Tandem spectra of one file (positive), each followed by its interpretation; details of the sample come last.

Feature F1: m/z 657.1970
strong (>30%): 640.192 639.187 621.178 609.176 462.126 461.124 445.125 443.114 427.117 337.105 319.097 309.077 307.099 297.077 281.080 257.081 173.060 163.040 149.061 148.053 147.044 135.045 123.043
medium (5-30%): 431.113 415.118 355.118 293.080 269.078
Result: Best ion formula, uncertain: C36H33O12+. Observed at 277 s.
Peaks: 123.043: C7H7O2+; 135.045: C8H7O2+; 147.044: C9H7O2+; 148.053: C9H8O2+•; 163.040: C9H7O3+; 173.060: C11H9O2+; 257.081: C15H13O4+; 281.080: C17H13O4+; 293.080: C18H13O4+; 319.097: C20H15O4+; 355.118: C20H19O6+; 415.118: C25H19O6+; 427.117: C26H19O6+; 431.113: C25H19O7+; 461.124: C26H21O8+; 462.126: C33H18O3+•; 609.176: C35H29O10+; 639.187: C36H31O11+; 640.192: C36H32O11+•

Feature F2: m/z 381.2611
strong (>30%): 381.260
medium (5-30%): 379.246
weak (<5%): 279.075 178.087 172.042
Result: Best ion formula, uncertain: C20H38NaO5+. Observed at 303 s.

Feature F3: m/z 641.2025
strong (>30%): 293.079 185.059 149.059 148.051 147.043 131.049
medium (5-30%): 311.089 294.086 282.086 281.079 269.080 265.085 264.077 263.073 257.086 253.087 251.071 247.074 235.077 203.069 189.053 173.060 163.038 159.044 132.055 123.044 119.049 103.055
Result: Likely formula C36H32O11 ([M+H]+, ion C36H33O11+). Observed at 303 s.
Peaks: 103.055: C8H7+; 119.049: C8H7O+; 123.044: C7H7O2+; 131.049: C9H7O+; 147.043: C9H7O2+; 148.051: C9H8O2+•; 149.059: C9H9O2+; 159.044: C10H7O2+; 163.038: C9H7O3+; 173.060: C11H9O2+; 185.059: C12H9O2+; 203.069: C12H11O3+; 251.071: C16H11O3+; 257.086: C8H17O9+; 265.085: C17H13O3+; 269.080: C16H13O4+

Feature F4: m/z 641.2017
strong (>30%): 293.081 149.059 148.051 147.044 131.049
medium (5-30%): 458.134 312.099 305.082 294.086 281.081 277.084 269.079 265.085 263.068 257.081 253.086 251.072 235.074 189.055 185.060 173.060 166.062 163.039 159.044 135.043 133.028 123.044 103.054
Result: Likely formula C36H32O11 ([M+H]+, ion C36H33O11+). Observed at 308 s.
Peaks: 103.054: C8H7+; 123.044: C7H7O2+; 131.049: C9H7O+; 133.028: C8H5O2+; 135.043: C8H7O2+; 147.044: C9H7O2+; 148.051: C9H8O2+•; 149.059: C9H9O2+; 159.044: C10H7O2+; 163.039: C9H7O3+; 173.060: C11H9O2+; 185.060: C12H9O2+; 189.055: C11H9O3+; 235.074: C16H11O2+; 253.086: C16H13O3+; 257.081: C15H13O4+; 281.081: C17H13O4+; 293.081: C18H13O4+; 312.099: C18H16O5+•

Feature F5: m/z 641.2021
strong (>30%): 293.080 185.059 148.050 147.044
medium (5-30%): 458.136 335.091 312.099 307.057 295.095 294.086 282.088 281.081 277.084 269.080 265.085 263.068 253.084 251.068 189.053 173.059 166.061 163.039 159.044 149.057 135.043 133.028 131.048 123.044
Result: Likely formula C36H32O11 ([M+H]+, ion C36H33O11+). Observed at 313 s.
Peaks: 123.044: C7H7O2+; 131.048: C9H7O+; 133.028: C8H5O2+; 135.043: C8H7O2+; 147.044: C9H7O2+; 159.044: C10H7O2+; 163.039: C9H7O3+; 173.059: C11H9O2+; 185.059: C12H9O2+; 265.085: C17H13O3+; 269.080: C16H13O4+; 281.081: C17H13O4+; 293.080: C18H13O4+; 312.099: C18H16O5+•; 335.091: C20H15O5+

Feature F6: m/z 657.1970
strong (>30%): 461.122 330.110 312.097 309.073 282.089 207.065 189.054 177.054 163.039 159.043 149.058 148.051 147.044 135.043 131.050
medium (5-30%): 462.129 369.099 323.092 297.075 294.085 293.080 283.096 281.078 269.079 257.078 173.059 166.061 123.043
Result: Likely formula C36H32O12 ([M+H]+, ion C36H33O12+). Class: Furanoid lignans. Observed at 319 s.
Peaks: 131.050: C9H7O+; 147.044: C9H7O2+; 148.051: C9H8O2+•; 159.043: C10H7O2+; 163.039: C9H7O3+; 173.059: C11H9O2+; 177.054: C10H9O3+; 207.065: C11H11O4+; 282.089: C17H14O4+•; 283.096: C17H15O4+; 293.080: C18H13O4+; 297.075: C17H13O5+; 323.092: C19H15O5+; 330.110: C18H18O6+•; 461.122: C26H21O8+; 462.129: C26H22O8+•

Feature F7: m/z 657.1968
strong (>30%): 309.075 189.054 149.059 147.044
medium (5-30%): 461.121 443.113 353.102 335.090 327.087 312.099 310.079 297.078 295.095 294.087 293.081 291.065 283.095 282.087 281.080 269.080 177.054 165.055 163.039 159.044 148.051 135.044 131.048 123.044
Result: Likely formula C36H32O12 ([M+H]+, ion C36H33O12+). Class: Furanoid lignans. Observed at 322 s.
Peaks: 123.044: C7H7O2+; 135.044: C8H7O2+; 147.044: C9H7O2+; 159.044: C10H7O2+; 163.039: C9H7O3+; 165.055: C9H9O3+; 177.054: C10H9O3+; 189.054: C11H9O3+; 281.080: C17H13O4+; 283.095: C17H15O4+; 291.065: C18H11O4+; 293.081: C18H13O4+; 309.075: C18H13O5+; 312.099: C18H16O5+•; 327.087: C18H15O6+; 335.090: C20H15O5+; 353.102: C20H17O6+; 443.113: C26H19O7+

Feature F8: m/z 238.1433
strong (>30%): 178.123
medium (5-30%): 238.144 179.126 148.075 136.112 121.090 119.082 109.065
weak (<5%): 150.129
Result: Likely formula C13H19NO3 ([M+H]+, ion C13H20NO3+). Observed at 329 s.
Peaks: 109.065: C7H9O+; 136.112: C9H14N+; 148.075: C9H10NO+; 178.123: C11H16NO+; 238.144: C13H20NO3+ (precursor)

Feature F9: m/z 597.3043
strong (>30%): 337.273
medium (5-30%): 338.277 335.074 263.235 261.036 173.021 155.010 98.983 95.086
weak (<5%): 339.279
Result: A weak lead: LPI 18:2, C27H49O12P, [M+H]+. Observed at 393 s.
Peaks: 95.086: C7H11+; 155.010: C3H8O5P+; 173.021: C3H10O6P+; 261.036: C6H14O9P+; 335.074: C9H20O11P+; 337.273: C21H37O3+

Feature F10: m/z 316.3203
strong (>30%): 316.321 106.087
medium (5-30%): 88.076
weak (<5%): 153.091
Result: Best ion formula, uncertain: C19H42NO2+. Observed at 400 s.
Possible structures for C19H38O2 [M+NH4]+ (probability): FA 19:0, CCCCCCCCCCCCCCCCCCC(=O)O (30%); Methyl stearate, CCCCCCCCCCCCCCCCCC(=O)OC (4%); something else (66%)
Peaks: 88.076: C4H10NO+; 106.087: C4H12NO2+; 316.321: C19H42NO2+ (precursor)

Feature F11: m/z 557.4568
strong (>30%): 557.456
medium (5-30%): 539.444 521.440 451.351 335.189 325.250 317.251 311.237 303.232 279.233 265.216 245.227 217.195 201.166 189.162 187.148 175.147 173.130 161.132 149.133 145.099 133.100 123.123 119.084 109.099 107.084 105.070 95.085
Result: Composition C36H61O4+; not identified further. Observed at 425 s.

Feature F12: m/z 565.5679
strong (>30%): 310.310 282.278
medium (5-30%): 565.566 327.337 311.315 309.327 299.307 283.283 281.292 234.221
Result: Likely N-[2-(hexadecanoylamino)ethyl]octadecanamide, CCCCCCCCCCCCCCCCCC(=O)NCCNC(=O)CCCCCCCCCCCCCCC or a close isomer (C36H72N2O2, [M+H]+). Class: Fatty Acyls. Observed at 518 s.
Possible structures for C36H72N2O2 [M+H]+ (probability): N-[2-(hexadecanoylamino)ethyl]octadecanamide, CCCCCCCCCCCCCCCCCC(=O)NCCNC(=O)CCCCCCCCCCCCCCC (73%); something else (27%)
Peaks: 234.221: C16H28N+; 282.278: C18H36NO+; 309.327: C20H41N2+; 310.310: C20H40NO+; 327.337: C20H43N2O+; 565.566: C36H73N2O2+ (precursor)

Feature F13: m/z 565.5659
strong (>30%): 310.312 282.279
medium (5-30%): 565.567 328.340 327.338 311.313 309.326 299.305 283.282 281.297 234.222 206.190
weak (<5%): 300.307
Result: Likely N-[2-(hexadecanoylamino)ethyl]octadecanamide, CCCCCCCCCCCCCCCCCC(=O)NCCNC(=O)CCCCCCCCCCCCCCC or a close isomer (C36H72N2O2, [M+H]+). Observed at 550 s.

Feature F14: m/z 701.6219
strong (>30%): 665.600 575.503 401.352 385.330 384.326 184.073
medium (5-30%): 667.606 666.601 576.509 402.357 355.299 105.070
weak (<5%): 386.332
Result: Mass differences fit 2 H2O to 665.600. By mass alone: 105.070 C8H9+. No formula scored well. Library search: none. Observed at 573 s.

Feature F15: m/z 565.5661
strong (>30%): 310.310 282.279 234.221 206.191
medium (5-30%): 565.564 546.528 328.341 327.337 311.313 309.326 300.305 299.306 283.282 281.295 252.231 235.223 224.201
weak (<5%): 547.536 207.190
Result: Likely N-[2-(hexadecanoylamino)ethyl]octadecanamide, CCCCCCCCCCCCCCCCCC(=O)NCCNC(=O)CCCCCCCCCCCCCCC or a close isomer (C36H72N2O2, [M+H]+). Observed at 581 s.
Possible structures for C36H72N2O2 [M+H]+ (probability): N-[2-(hexadecanoylamino)ethyl]octadecanamide, CCCCCCCCCCCCCCCCCC(=O)NCCNC(=O)CCCCCCCCCCCCCCC (71%); something else (29%)
Peaks: 206.191: C14H24N+; 224.201: C14H26NO+; 234.221: C16H28N+; 281.295: C18H37N2+; 282.279: C18H36NO+; 299.306: C18H39N2O+; 309.326: C20H41N2+; 310.310: C20H40NO+; 327.337: C20H43N2O+; 565.564: C36H73N2O2+ (precursor)

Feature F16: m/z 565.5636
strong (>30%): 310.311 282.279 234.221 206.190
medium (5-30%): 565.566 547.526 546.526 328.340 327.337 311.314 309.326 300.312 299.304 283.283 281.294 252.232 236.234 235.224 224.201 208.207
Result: Likely N-[2-(hexadecanoylamino)ethyl]octadecanamide, CCCCCCCCCCCCCCCCCC(=O)NCCNC(=O)CCCCCCCCCCCCCCC or a close isomer (C36H72N2O2, [M+H]+). Observed at 611 s.
Possible structures for C36H72N2O2 [M+H]+ (probability): N-[2-(hexadecanoylamino)ethyl]octadecanamide, CCCCCCCCCCCCCCCCCC(=O)NCCNC(=O)CCCCCCCCCCCCCCC (71%); something else (29%)
Peaks: 206.190: C14H24N+; 208.207: C14H26N+; 224.201: C14H26NO+; 234.221: C16H28N+; 252.232: C16H30NO+; 281.294: C18H37N2+; 282.279: C18H36NO+; 309.326: C20H41N2+; 310.311: C20H40NO+; 327.337: C20H43N2O+; 565.566: C36H73N2O2+ (precursor)

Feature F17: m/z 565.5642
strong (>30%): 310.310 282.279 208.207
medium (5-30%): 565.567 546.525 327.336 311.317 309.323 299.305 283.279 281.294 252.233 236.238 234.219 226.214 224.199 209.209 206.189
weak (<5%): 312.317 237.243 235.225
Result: [M+H]+ of C36H72N2O2; a weak lead is N-[2-(hexadecanoylamino)ethyl]octadecanamide, CCCCCCCCCCCCCCCCCC(=O)NCCNC(=O)CCCCCCCCCCCCCCC or something close to it. A better scan would help confirm this. Observed at 645 s.
Possible structures for C36H72N2O2 [M+H]+ (probability): N-[2-(hexadecanoylamino)ethyl]octadecanamide, CCCCCCCCCCCCCCCCCC(=O)NCCNC(=O)CCCCCCCCCCCCCCC (67%); something else (33%)
Peaks: 206.189: C14H24N+; 281.294: C18H37N2+; 282.279: C18H36NO+; 299.305: C18H39N2O+; 310.310: C20H40NO+; 327.336: C20H43N2O+; 565.567: C36H73N2O2+ (precursor)

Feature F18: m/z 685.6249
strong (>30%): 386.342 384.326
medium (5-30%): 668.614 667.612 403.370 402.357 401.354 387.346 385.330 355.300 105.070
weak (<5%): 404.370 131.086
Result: Best ion formula, uncertain: C44H81N2O3+. Observed at 665 s.
Possible structures for C44H80N2O3 [M+H]+ (probability): CCCCCCCCCCCCCCCCCC(=O)NCc1cccc(CNC(=O)CCCCCCCCCCC(O)CCCCCC)c1 (26%); something else (74%)
Peaks: 105.070: C8H9+; 131.086: C10H11+; 355.300: C25H39O+; 384.326: C26H42NO+; 386.342: C26H44NO+; 401.354: C26H45N2O+; 667.612: C44H79N2O2+

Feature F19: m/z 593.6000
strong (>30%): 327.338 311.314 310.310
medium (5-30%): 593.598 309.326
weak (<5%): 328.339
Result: Likely CCCCCCCCCCCCCCCCCC(=O)NCCNC(=O)CCCCCCCCCCCCCCCCC or a close isomer (C38H76N2O2, [M+H]+). Class: Fatty Acyls. Observed at 716 s.
Possible structures for C38H76N2O2 [M+H]+ (probability): CCCCCCCCCCCCCCCCCC(=O)NCCNC(=O)CCCCCCCCCCCCCCCCC (75%); something else (25%)
Peaks: 309.326: C20H41N2+; 310.310: C20H40NO+; 327.338: C20H43N2O+; 593.598: C38H77N2O2+ (precursor)

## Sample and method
Source given for the study: food metagenome
Acquired on: maXis
Sample metadata: extract: ethanol-water (19:1); method: C18 reverse phase, positive ESI, maXis Impact HD; material: Pitaya dried; food source: plant
Dataset: GFOP - Food - Italy - Italy plate2
Keywords: food, Italy
Accession: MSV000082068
